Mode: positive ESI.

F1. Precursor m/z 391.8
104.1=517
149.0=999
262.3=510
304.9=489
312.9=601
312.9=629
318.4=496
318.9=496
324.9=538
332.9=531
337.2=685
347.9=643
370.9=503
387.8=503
Reads as inorganic or metal-containing ion. Eluted at 13.4 min.

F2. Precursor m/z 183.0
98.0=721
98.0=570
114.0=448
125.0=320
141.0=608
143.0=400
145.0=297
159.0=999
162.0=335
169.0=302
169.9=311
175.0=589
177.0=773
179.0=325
Reads as inorganic or metal-containing ion. Eluted at 13.5 min.

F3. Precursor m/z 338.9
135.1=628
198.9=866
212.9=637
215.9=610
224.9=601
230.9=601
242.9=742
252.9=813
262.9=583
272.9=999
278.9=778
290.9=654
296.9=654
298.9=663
Reads as inorganic or metal-containing ion. Eluted at 13.8 min.

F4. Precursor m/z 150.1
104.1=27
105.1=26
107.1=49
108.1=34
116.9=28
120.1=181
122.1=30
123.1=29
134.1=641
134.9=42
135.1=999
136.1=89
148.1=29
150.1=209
Ion formula probably C10H16N+. Eluted at 13.8 min.

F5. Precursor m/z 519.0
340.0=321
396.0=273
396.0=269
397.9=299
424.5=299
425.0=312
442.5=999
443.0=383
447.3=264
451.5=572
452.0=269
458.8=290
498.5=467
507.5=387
Reads as inorganic or metal-containing ion. Eluted at 13.8 min.

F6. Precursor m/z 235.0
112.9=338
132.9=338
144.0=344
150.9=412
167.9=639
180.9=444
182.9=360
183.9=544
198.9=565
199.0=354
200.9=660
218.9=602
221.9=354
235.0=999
Reads as inorganic or metal-containing ion. Eluted at 13.9 min.

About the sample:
Source: Homo sapiens
Instrument: maXis
Clinical group: cystic fibrosis
Method: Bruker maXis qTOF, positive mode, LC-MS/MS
Material: sputum
Extract: ethyl acetate then methanol
Data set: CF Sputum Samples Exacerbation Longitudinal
Keywords: cystic fibrosis, sputum
